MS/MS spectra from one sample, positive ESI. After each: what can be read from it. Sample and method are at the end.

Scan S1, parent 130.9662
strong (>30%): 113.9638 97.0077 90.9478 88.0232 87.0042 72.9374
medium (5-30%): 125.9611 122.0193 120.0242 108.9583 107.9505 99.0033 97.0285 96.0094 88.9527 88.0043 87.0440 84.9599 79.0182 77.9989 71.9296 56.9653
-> Reads as iron adduct ion (FeC2H5NO2+). (p = 0.97). Eluted at 0.9 min.

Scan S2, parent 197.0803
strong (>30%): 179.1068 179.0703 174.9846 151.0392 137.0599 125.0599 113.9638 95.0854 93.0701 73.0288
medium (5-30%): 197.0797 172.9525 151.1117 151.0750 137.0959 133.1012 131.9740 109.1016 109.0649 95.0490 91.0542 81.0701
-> Ion C10H13O4+, likely [M+H]+ of C10H12O4; structure open. (p = 0.75). Eluted at 1.0 min.
Fragment ions: m/z 73.0288 C3H5O2+; m/z 81.0701 C6H9+; m/z 91.0542 C7H7+; m/z 93.0701 C7H9+; m/z 95.0490 C6H7O+; m/z 95.0854 C7H11+; m/z 109.0649 C7H9O+ (C3H4O3 lost); m/z 109.1016 C8H13+ (C2O4 lost); m/z 125.0599 C7H9O2+ (C3H4O2 lost); m/z 137.0599 C8H9O2+ (C2H4O2 lost); m/z 151.0392 C8H7O3+ (C2H6O lost); m/z 151.0750 C9H11O2+ (CH2O2 lost); m/z 179.0703 C10H11O3+ (H2O lost); m/z 197.0797 C10H13O4+ precursor

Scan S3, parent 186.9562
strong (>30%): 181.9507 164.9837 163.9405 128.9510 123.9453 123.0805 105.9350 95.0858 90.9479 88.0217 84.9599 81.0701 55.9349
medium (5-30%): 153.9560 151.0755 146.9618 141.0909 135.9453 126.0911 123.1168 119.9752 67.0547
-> Reads as inorganic or metal-containing ion. (p = 0.80). Eluted at 1.0 min.

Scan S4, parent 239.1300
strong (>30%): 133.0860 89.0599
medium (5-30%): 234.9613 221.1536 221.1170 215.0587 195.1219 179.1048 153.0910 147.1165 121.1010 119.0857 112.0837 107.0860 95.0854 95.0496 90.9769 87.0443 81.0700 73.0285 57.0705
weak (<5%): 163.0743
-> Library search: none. No confident formula. Small ions: 147.1165 C11H15+, 133.0860 C6H13O3+, 121.1010 C9H13+, 119.0857 C9H11+, 107.0860 C8H11+, 95.0854 C7H11+, 95.0496 C6H7O+, 89.0599 C4H9O2+, 87.0443 C4H7O2+, 81.0700 C6H9+, 57.0705 C4H9+. Often a marker: 133.0860 (polyethylene glycol unit), 89.0599 (polyethylene glycol unit); isomers are possible. Eluted at 0.9 min.

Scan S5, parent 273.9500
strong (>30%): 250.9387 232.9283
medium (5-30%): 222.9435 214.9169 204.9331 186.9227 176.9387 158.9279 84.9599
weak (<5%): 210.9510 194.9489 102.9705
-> Reads as inorganic or metal-containing ion. (p = 0.80). Eluted at 1.0 min.

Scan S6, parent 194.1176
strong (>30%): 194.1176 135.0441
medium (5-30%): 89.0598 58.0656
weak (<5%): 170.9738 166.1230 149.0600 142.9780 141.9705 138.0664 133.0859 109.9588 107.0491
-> [M]+ of C11H16NO2; best candidate, uncertain: (4-carboxyphenyl)methyl-trimethylazanium, C[N+](C)(C)Cc1ccc(C(=O)O)cc1. (p = 0.54). Eluted at 1.0 min.
Possible structures for C11H16NO2 [M]+ (probability): (4-carboxyphenyl)methyl-trimethylazanium, C[N+](C)(C)Cc1ccc(C(=O)O)cc1, p=0.54; (3-carboxyphenyl)methyl-trimethylazanium, C[N+](C)(C)Cc1cccc(C(=O)O)c1, p=0.06; not listed, p=0.40
Fragment ions: m/z 58.0656 C3H8N+; m/z 107.0491 C7H7O+ (C4H9NO lost); m/z 135.0441 C8H7O2+ (C3H9N lost); m/z 194.1176 C11H16NO2+ precursor

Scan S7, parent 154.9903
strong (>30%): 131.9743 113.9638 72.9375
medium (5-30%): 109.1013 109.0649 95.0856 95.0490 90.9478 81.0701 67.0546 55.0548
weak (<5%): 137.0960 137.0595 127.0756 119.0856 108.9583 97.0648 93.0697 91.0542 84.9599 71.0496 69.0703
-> Reads as inorganic or metal-containing ion. (p = 0.80). Eluted at 0.8 min.

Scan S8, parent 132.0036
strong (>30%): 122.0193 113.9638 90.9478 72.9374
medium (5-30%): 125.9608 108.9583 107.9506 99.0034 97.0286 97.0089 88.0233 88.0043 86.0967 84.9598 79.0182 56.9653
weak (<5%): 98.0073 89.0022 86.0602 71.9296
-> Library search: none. No confident formula. Eluted at 1.0 min.

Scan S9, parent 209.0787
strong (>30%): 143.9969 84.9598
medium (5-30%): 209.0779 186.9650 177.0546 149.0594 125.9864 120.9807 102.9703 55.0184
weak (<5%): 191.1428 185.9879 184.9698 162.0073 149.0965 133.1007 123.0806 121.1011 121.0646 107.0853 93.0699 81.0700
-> Ion formula C9H14NaO4+; adduct and structure open. Another ion of the same compound would help confirm this. Much of the strong signal is not assigned to this ion. Eluted at 0.9 min.

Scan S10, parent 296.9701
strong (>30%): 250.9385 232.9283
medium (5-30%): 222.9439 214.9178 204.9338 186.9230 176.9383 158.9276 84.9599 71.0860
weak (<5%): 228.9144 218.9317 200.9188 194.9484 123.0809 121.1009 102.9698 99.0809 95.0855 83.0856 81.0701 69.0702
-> Reads as inorganic or metal-containing ion. (p = 0.80). Eluted at 0.9 min.

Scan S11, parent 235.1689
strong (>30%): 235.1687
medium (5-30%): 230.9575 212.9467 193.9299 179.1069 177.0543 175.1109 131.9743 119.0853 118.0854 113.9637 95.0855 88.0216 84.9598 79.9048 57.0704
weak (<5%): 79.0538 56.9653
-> Ion formula C15H23O2+; adduct and structure open. This scan alone may not settle the call. Eluted at 0.8 min.

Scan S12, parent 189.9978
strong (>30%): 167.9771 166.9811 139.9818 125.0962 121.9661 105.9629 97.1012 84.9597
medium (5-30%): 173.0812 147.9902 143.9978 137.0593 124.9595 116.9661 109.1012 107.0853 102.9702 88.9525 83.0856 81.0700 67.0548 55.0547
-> Reads as inorganic or metal-containing ion. (p = 0.80). Eluted at 0.9 min.

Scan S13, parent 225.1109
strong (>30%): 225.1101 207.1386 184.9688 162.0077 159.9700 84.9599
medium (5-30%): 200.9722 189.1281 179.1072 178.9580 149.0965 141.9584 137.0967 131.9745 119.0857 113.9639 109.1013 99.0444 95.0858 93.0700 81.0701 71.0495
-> Best ion formula, uncertain: C10H18NaO4+. Eluted at 1.0 min.

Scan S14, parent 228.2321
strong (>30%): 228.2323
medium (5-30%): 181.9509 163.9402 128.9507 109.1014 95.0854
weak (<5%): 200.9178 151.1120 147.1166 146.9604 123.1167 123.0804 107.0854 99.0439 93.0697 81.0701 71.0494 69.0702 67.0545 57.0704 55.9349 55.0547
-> Ion formula C14H30NO+; adduct and structure open. This scan alone may not settle the call. Eluted at 0.9 min.

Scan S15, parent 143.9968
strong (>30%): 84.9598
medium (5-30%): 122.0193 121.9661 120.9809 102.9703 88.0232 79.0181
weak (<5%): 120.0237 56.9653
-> Reads as inorganic or metal-containing ion. (p = 0.80). Eluted at 0.9 min.

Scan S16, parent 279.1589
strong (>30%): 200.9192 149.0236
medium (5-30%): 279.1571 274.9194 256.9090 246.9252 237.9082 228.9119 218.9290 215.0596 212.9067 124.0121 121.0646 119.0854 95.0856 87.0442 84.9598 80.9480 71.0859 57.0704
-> Likely Diisobutyl phthalate, CC(C)COC(=O)c1ccccc1C(=O)OCC(C)C or a close isomer (C16H22O4, [M+H]+). Eluted at 0.8 min.

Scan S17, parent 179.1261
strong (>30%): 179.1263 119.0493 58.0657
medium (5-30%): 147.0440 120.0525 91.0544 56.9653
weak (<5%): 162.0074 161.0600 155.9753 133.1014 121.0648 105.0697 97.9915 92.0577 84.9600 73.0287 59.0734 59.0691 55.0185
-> Ion formula C11H16NO+; adduct and structure open. What was isolated is the M+1 isotope of that ion. (p = 0.98). Eluted at 1.1 min.

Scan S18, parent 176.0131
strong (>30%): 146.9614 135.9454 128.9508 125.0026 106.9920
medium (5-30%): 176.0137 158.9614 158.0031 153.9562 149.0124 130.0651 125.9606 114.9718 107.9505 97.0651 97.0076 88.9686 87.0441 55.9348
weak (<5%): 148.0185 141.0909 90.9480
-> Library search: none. No confident formula. Precursor loses H2O to 158.0031. Eluted at 1.0 min.

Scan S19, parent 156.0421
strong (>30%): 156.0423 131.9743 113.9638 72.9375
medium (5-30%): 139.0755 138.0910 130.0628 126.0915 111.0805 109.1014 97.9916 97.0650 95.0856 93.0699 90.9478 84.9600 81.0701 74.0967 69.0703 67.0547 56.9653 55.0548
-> Ion formula C8H7NNaO+; adduct and structure open. Another ion of the same compound would help confirm this. Much of the strong signal is not assigned to this ion. Eluted at 1.1 min.

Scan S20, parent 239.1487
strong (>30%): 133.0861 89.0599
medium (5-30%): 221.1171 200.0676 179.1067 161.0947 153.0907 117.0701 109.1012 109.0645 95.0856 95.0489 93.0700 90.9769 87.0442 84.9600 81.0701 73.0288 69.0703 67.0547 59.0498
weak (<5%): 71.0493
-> Likely pentaethylene glycol, OCCOCCOCCOCCOCCO (C10H22O6, [M+H]+). This scan alone may not settle the call. (p = 0.78). Eluted at 0.9 min.
Possible structures for C10H22O6 [M+H]+ (probability): pentaethylene glycol, OCCOCCOCCOCCOCCO, p=0.78; not listed, p=0.22
Fragment ions: m/z 59.0498 C3H7O+; m/z 67.0547 C5H7+; m/z 69.0703 C5H9+; m/z 71.0493 C4H7O+; m/z 73.0288 C3H5O2+; m/z 81.0701 C6H9+; m/z 87.0442 C4H7O2+; m/z 89.0599 C4H9O2+; m/z 93.0700 C7H9+; m/z 95.0489 C6H7O+; m/z 95.0856 C7H11+; m/z 109.0645 C7H9O+; m/z 109.1012 C8H13+; m/z 117.0701 C9H9+; m/z 133.0861 C6H13O3+; m/z 153.0907 C9H13O2+ (CH10O4 lost)

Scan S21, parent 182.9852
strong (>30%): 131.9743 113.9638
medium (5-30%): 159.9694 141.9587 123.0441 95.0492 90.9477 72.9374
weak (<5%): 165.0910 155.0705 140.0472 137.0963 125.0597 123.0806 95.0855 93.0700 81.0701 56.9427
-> Reads as iron adduct ion (FeC5H7N2O2+). (p = 0.93). Eluted at 0.9 min.

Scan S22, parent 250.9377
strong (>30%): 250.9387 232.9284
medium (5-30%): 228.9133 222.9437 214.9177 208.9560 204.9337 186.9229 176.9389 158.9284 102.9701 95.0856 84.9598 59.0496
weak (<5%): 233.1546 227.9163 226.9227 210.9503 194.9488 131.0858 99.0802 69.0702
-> Reads as inorganic or metal-containing ion. (p = 0.80). Eluted at 0.8 min.

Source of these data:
Organism: Homo sapiens
Acquired on: Q Exactive
Preparation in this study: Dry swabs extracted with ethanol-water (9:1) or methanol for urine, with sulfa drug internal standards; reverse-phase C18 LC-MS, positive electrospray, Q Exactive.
Material: standard mix of compounds
Run type: standard
Method: C18 positive ESI, Q Exactive
Study: Amerindians UrbanizationGradient
MassIVE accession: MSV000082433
